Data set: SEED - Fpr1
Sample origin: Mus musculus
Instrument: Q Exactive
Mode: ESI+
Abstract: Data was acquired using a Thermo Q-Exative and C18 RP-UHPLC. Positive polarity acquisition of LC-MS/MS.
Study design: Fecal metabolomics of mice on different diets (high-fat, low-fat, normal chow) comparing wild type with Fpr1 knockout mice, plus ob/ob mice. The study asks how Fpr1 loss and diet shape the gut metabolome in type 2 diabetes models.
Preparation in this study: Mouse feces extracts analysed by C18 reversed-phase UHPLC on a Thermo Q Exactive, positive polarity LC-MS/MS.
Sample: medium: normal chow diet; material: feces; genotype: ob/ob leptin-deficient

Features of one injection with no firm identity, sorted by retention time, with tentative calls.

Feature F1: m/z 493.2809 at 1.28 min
72.081[10] [C4H10N+]
84.081[8] [C5H10N+]
112.112[31] [C7H14N+]
129.138[19] [C7H17N2+]
155.118[8] [C8H15N2O+]
198.159[9] [C10H20N3O+]
212.175[8]
240.170[8] [C12H22N3O2+]
251.071[9] [C16H11O3+]
493.281[100] [precursor]
ID: Tentatively O=C1C2c3cc(ccc3OC2c2ccc(O)cc2)C2CC(O)=NCCCN1CCCCNCCCN2 or a related isomer (C28H36N4O4, [M+H]+). Confidence 0.52.
Candidates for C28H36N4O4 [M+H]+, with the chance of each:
O=C1C2c3cc(ccc3OC2c2ccc(O)cc2)C2CC(O)=NCCCN1CCCCNCCCN2, p=36%
O=C1CC2NCCCNCCCCN(CCCN1)C(=O)C1c3c(cccc32)OC1c1ccc(O)cc1, p=12%
O=C1CC2NCCCNCCCCN(CCCN1)C(=O)C=Cc1ccc(O)c(c1)Oc1ccc2cc1, p=9%
O=C1CC2NCCCCNCCCN(CCCN1)C(=O)C1c3cc2ccc3OC1c1ccc(O)cc1, p=6%
other, p=37%

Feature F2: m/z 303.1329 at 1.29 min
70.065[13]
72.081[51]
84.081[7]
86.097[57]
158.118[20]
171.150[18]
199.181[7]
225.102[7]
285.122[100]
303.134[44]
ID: Neutral losses: H2O to 285.122. Tentative formulas, best first: C16H19N2O4+, score 0.86. The first would be C16H18N2O4 as [M+H]+. Under C16H19N2O4+: assigned ions: 285.122 C16H17N2O3+, 225.102 C14H13N2O+, 86.097 C5H12N+, 84.081 C5H10N+, 72.081 C4H10N+, 70.065 C4H8N+. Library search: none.

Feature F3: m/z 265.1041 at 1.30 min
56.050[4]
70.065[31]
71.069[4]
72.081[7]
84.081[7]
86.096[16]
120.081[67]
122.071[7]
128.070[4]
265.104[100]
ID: Tentative formulas, best first: C10H13N6O3+, score 0.78. The first would be C10H12N6O3 as [M+H]+. Under C10H13N6O3+: assigned ions: 128.070 C6H10NO2+, 122.071 C6H8N3+, 84.081 C5H10N+, 72.081 C4H10N+, 70.065 C4H8N+, 56.050 C3H6N+. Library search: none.

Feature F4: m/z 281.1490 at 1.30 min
69.070[2] [C5H9+]
70.065[2] [C4H8N+]
72.081[2] [C4H10N+]
84.081[9] [C5H10N+]
86.096[19] [C5H12N+]
96.044[3] [C5H6NO+]
120.080[4] [C8H10N+]
137.059[2] [C8H9O2+]
147.091[31] [C9H11N2+]
281.149[100] [precursor]
ID: Ion C14H21N2O4+, likely [M+H]+ of C14H20N2O4; structure open. Confidence 0.71.

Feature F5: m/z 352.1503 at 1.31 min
70.065[7] [C4H8N+]
88.039[8] [C3H6NO2+]
115.087[13] [C5H11N2O+]
120.081[99] [C8H10N+]
141.066[81] [C6H9N2O2+]
159.076[51] [C6H11N2O3+]
166.086[100] [C9H12NO2+]
187.071[45] [C7H11N2O4+]
235.107[7] [C12H15N2O3+]
281.112[13] [C13H17N2O5+]
ID: Tentatively Ala-Asp-Phe, CC(N)C(=O)NC(CC(=O)O)C(=O)NC(Cc1ccccc1)C(=O)O or a related isomer (C16H21N3O6, [M+H]+). Confidence 0.66.
Candidates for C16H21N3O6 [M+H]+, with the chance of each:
Ala-Asp-Phe, CC(N)C(=O)NC(CC(=O)O)C(=O)NC(Cc1ccccc1)C(=O)O, p=66%
other, p=34%

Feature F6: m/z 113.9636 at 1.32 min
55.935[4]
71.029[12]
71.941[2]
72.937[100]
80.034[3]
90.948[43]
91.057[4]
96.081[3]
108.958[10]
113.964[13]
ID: Likely iron adduct ion: FeC2H4NO+. Confidence 0.97.

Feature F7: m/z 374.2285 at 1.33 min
70.065[2]
86.096[100] [C5H12N+]
148.060[9] [C5H10NO4+]
199.180[39] [C11H23N2O+]
227.175[17] [C12H23N2O2+]
261.144[11] [C11H21N2O5+]
ID: Tentatively Ile-Ile-Glu, CCC(C)C(N)C(=O)NC(C(=O)NC(CCC(=O)O)C(=O)O)C(C)CC or a related isomer (C17H31N3O6, [M+H]+). Confidence 0.51.
Candidates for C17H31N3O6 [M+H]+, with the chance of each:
Ile-Ile-Glu, CCC(C)C(N)C(=O)NC(C(=O)NC(CCC(=O)O)C(=O)O)C(C)CC, p=17%
Leu-Leu-Glu, CC(C)CC(N)C(=O)NC(CC(C)C)C(=O)NC(CCC(=O)O)C(=O)O, p=10%
Ile-Leu-Glu, CCC(C)C(N)C(=O)NC(CC(C)C)C(=O)NC(CCC(=O)O)C(=O)O, p=7%
Leu-Ile-Glu, CCC(C)C(NC(=O)C(N)CC(C)C)C(=O)NC(CCC(=O)O)C(=O)O, p=5%
other, p=61%

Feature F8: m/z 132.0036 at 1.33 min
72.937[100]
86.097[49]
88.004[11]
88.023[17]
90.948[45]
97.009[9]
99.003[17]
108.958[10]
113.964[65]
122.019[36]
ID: No formula scored well. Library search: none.

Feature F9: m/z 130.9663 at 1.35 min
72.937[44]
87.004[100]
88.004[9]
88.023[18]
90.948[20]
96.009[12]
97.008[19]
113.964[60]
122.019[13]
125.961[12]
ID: Likely iron adduct ion: FeC2H5NO2+. Confidence 0.97.

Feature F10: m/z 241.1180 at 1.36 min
70.065[3]
84.081[31] [C5H10N+]
86.097[9] [C5H12N+]
126.055[3]
130.086[18] [C6H12NO2+]
134.096[100] [C9H12N+]
156.077[3]
194.944[11]
197.129[41] [C10H17N2O2+]
217.960[9]
ID: Ion C11H17N2O4+, likely [M+H]+ of C11H16N2O4; structure open. Likely class: Carboxylic acids and derivatives. Confidence 0.89.
Candidates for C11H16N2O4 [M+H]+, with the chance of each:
NC(CCCCn1cccc1C(=O)O)C(=O)O (in silico), p=12%
other, p=88%

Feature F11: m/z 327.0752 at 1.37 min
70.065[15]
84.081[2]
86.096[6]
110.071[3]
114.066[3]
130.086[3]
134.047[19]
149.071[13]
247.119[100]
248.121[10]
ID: Neutral losses: SO3 to 247.119. Tentative formulas, best first: C12H15N4O5S+, score 0.57. The first would be C12H14N4O5S as [M+H]+. Under C12H15N4O5S+: fragments: 247.119 C12H15N4O2+, 149.071 C8H9N2O+, 70.065 C4H8N+. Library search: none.

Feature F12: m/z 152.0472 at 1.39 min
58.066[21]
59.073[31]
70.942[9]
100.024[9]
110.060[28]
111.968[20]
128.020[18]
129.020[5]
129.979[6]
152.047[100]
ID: Fragments with one fitting formula: 58.066 C3H8N+. No formula scored well. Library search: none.

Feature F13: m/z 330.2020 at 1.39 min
70.065[100] [C4H8N+]
72.081[22] [C4H10N+]
84.081[37] [C5H10N+]
86.096[40] [C5H12N+]
116.071[25] [C5H10NO2+]
130.086[65] [C6H12NO2+]
159.102[37] [C8H15O3+]
187.144[29] [C9H19N2O2+]
229.155[60] [C11H21N2O3+]
330.201[19] [precursor]
ID: Ion C15H28N3O5+, likely [M+H]+ of C15H27N3O5; structure open. Confidence 0.84.

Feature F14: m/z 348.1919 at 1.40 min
70.065[7] [C4H8N+]
72.081[7] [C4H10N+]
84.081[20] [C5H10N+]
86.097[12] [C5H12N+]
114.066[10] [C4H8N3O+]
120.081[13] [C8H10N+]
269.101[13]
285.159[14] [C17H21N2O2+]
303.170[36] [C17H23N2O3+]
348.192[100] [precursor]
ID: Best ion formula, uncertain: C18H26N3O4+. A better scan would help confirm this. Confidence 0.69.

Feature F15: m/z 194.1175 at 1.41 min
58.066[18] [C3H8N+]
72.081[3] [C4H10N+]
95.049[2]
107.049[3] [C7H7O+]
135.044[56] [C8H7O2+]
136.048[3]
142.978[2]
170.973[4]
177.054[5]
194.118[100] [precursor]
ID: Tentatively (4-carboxyphenyl)methyl-trimethylazanium, C[N+](C)(C)Cc1ccc(C(=O)O)cc1 (C11H16NO2, [M]+). Confidence 0.55.
Candidates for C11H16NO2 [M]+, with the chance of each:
(4-carboxyphenyl)methyl-trimethylazanium, C[N+](C)(C)Cc1ccc(C(=O)O)cc1, p=55%
(3-carboxyphenyl)methyl-trimethylazanium, C[N+](C)(C)Cc1cccc(C(=O)O)c1, p=6%
other, p=39%

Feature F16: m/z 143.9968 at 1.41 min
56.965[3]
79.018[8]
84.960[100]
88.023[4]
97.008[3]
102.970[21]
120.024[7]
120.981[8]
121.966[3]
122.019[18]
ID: Reads as inorganic or metal-containing ion. Confidence 0.80.

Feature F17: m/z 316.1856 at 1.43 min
70.065[64] [C4H8N+]
84.081[19] [C5H10N+]
86.096[45] [C5H12N+]
116.071[100] [C5H10NO2+]
149.060[28] [C9H9O2+]
157.097[8] [C7H13N2O2+]
173.128[58] [C8H17N2O2+]
176.091[6] [C7H14NO4+]
216.124[19] [C10H18NO4+]
297.180[9]
ID: Tentatively Ser-Leu-Pro, CC(C)CC(NC(=O)C(N)CO)C(=O)N1CCCC1C(=O)O or a related isomer (C14H25N3O5, [M+H]+). Likely class: Carboxylic acids and derivatives. Confidence 0.51.
Candidates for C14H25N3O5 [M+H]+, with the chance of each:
Ser-Leu-Pro, CC(C)CC(NC(=O)C(N)CO)C(=O)N1CCCC1C(=O)O, p=8%
Ser-Ile-Pro, CCC(C)C(NC(=O)C(N)CO)C(=O)N1CCCC1C(=O)O, p=4%
other, p=88%

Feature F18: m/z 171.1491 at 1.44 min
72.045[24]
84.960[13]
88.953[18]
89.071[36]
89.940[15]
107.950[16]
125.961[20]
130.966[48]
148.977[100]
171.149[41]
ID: Best ion formula, uncertain: C9H19N2O+. Much of the strong signal is not assigned to this ion.

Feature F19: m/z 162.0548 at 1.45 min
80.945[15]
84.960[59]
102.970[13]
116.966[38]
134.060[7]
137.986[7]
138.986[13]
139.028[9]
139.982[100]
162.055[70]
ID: Likely magnesium adduct ion: MgC3H12N3OS+. Confidence 0.56.

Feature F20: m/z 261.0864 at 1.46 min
70.065[12] [C4H8N+]
74.024[7] [C2H4NO2+]
84.081[7]
86.096[15]
136.076[11] [C8H10NO+]
142.065[7] [C10H8N+]
145.076[31] [C9H9N2+]
170.060[59] [C11H8NO+]
188.071[100] [C11H10NO2+]
237.908[7]
ID: Likely O=C(O)C1Cc2c([nH]c3ccccc23)C(C(=O)O)N1 (C13H12N2O4, [M+H]+). Confidence 0.71.
Candidates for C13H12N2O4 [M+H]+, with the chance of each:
O=C(O)C1Cc2c([nH]c3ccccc23)C(C(=O)O)N1, p=71%
other, p=29%

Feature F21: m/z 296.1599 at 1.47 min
84.081[13] [C5H10N+]
120.081[8] [C8H10N+]
130.086[7] [C6H12NO2+]
136.076[10] [C8H10NO+]
182.012[18]
191.118[100] [C11H15N2O+]
232.927[17]
250.939[7]
254.150[24] [C12H20N3O3+]
296.160[7] [precursor]
ID: Best ion formula, uncertain: C14H22N3O4+. The call may need more than this one scan. Confidence 0.55.

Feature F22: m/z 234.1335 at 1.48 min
72.045[6] [C3H6NO+]
84.960[8]
86.096[12] [C5H12N+]
88.039[8] [C3H6NO2+]
104.071[100] [C4H10NO2+]
113.964[8]
202.107[8] [C9H16NO4+]
210.951[14]
216.123[15] [C10H18NO4+]
234.133[8] [precursor]
ID: Tentatively Methyl pantothenate, COC(=O)CCNC(=O)C(O)C(C)(C)CO (C10H19NO5, [M+H]+). Likely class: Carboxylic acids and derivatives. Confidence 0.61.
Candidates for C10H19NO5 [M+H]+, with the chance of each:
Methyl pantothenate, COC(=O)CCNC(=O)C(O)C(C)(C)CO, p=61%
other, p=39%

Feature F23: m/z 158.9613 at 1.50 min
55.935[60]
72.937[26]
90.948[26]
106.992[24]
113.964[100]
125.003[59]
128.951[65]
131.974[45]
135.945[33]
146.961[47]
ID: Reads as inorganic or metal-containing ion. Confidence 0.80.

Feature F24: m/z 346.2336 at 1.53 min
70.065[4] [C4H8N+]
84.081[2]
86.096[100] [C5H12N+]
116.070[2]
140.068[7]
199.180[38] [C11H23N2O+]
215.139[7] [C10H19N2O3+]
227.176[14] [C12H23N2O2+]
233.149[5] [C10H21N2O4+]
ID: Tentatively Leu-Leu-Thr, CC(C)CC(N)C(=O)NC(CC(C)C)C(=O)NC(C(=O)O)C(C)O or a related isomer (C16H31N3O5, [M+H]+). Confidence 0.50.

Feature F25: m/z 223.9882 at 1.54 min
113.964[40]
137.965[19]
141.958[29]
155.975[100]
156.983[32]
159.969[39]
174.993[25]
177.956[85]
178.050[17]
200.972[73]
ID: Reads as inorganic or metal-containing ion. Confidence 0.80.

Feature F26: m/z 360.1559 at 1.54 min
72.081[39] [C4H10N+]
86.096[100] [C5H12N+]
118.086[53] [C5H12NO2+]
129.066[22] [C5H9N2O2+]
171.092[24] [C11H11N2+]
196.144[57] [C10H18N3O+]
197.128[40] [C10H17N2O2+]
199.180[32]
214.155[22]
341.219[21]
ID: Tentatively NCCCCCOc1cccc2c1C(=O)N(C1CCC(=O)NC1=O)C2=O (C18H21N3O5, [M+H]+). Confidence 0.68.
Candidates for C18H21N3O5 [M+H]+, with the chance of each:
NCCCCCOc1cccc2c1C(=O)N(C1CCC(=O)NC1=O)C2=O, p=68%
other, p=32%

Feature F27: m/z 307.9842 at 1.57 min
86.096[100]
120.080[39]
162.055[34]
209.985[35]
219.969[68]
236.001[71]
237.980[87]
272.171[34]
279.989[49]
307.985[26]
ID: Likely iron adduct ion: FeC11H10NO6+. A better scan would help confirm this. Confidence 0.84.

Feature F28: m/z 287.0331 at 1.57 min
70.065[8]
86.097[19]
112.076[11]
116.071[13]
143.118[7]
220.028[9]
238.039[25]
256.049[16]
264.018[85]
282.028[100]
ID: Fragments with one fitting formula: 112.076 C6H10NO+, 86.097 C5H12N+, 70.065 C4H8N+. No formula scored well. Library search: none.

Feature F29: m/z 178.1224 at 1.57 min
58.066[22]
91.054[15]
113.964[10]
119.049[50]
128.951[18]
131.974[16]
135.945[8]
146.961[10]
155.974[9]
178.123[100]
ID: Composition C11H16NO+; not identified further.

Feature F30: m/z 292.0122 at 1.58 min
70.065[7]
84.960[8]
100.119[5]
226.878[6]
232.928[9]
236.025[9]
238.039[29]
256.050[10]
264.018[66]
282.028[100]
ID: Reads as metal adduct ion. Confidence 0.54.

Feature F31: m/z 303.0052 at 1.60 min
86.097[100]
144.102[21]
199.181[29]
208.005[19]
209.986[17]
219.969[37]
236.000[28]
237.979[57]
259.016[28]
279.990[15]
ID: Likely iron adduct ion: FeC12H11N2O4+. A better scan would help confirm this. Confidence 0.73.

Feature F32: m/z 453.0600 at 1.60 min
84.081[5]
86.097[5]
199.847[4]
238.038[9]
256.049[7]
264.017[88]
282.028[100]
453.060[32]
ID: Tentative formulas, best first: C18H17N2O10S+, score 0.77. The first would be C18H16N2O10S as [M+H]+. Under C18H17N2O10S+: main product ions: 282.028 C8H12NO8S+, 264.017 C8H10NO7S+, 84.081 C5H10N+. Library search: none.

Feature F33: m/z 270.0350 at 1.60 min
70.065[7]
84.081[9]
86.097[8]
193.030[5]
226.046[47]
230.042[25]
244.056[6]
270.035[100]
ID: Neutral losses: CO2 to 226.046. Tentative formulas, best first: C5H14NNaO8P+, score 0.46. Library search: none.

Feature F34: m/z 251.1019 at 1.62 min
59.050[6] [C3H7O+]
84.960[7]
86.096[28]
146.096[16] [C10H12N+]
206.118[15]
207.076[36] [C10H11N2O3+]
221.092[7] [C11H13N2O3+]
228.914[7]
233.092[72] [C12H13N2O3+]
251.102[100] [precursor]
ID: Composition C12H15N2O4+; not identified further. A better scan would help confirm this. Confidence 0.92.
